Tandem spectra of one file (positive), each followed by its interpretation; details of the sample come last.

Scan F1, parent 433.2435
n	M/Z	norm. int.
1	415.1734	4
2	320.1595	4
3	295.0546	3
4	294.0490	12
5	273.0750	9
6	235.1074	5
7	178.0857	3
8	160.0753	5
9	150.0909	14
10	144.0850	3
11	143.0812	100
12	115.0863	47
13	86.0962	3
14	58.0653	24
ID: Tentatively CC(C)CC1NC(=O)C(C)N(C)C(=O)CNC(=O)C(C(O)c2ccccc2)N(C)C1=O or a related isomer (C22H32N4O5, [M+H]+). Class: Carboxylic acids and derivatives. Observed at 246 s.
Chance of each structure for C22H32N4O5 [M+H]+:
  0.41 CC(C)CC1NC(=O)C(C)N(C)C(=O)CNC(=O)C(C(O)c2ccccc2)N(C)C1=O
  0.05 CC(C)CC1NC(=O)CNC(=O)C(C)N(C)C(=O)C(C(O)c2ccccc2)N(C)C1=O
  0.54 not listed
Peaks:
  273.0750 = C15H13O5+
  235.1074 = C12H15N2O3+
  160.0753 = C10H10NO+
  150.0909 = C9H12NO+
  143.0812 = C6H11N2O2+
  115.0863 = C5H11N2O+
  58.0653 = C3H8N+

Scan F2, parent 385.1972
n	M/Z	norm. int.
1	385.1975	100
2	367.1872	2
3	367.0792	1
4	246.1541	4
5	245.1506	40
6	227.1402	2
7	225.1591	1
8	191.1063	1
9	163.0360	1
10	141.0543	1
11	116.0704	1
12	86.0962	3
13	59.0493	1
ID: Likely formula C21H30O5 ([M+Na]+, ion C21H30NaO5+). Observed at 245 s.
Chance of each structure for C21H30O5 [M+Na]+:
  0.09 Talarolutin A, CC1CC(=O)C2=C(O1)OC1(C)CCC3C(C)(C)C(O)CC(=O)C3(C)C1C2
  0.06 CC1CC(=O)C2=C(O1)OC1(C)CCC3(O)C(C)(C)CCC(=O)C3(C)C1C2
  0.85 not listed
Peaks:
  385.1975 = C21H30NaO5+ precursor
  245.1506 = C14H22NaO2+
  227.1402 = C14H20NaO+

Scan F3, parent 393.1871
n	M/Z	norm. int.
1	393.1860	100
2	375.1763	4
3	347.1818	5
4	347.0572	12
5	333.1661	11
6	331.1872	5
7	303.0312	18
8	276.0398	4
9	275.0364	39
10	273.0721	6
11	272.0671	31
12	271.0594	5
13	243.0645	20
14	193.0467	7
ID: Ion formula probably C19H30NaO7+. A better scan would help confirm this. Observed at 246 s.

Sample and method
Sample origin: Alternaria
Acquired on: Q Exactive
Extract: ethyl acetate
Material: fungal culture extract
Method: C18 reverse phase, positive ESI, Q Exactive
Time: 3 weeks
Project: Chemical and Genetic Fungal Diversity
Tags: LCMS, ALTERNARIA
Repository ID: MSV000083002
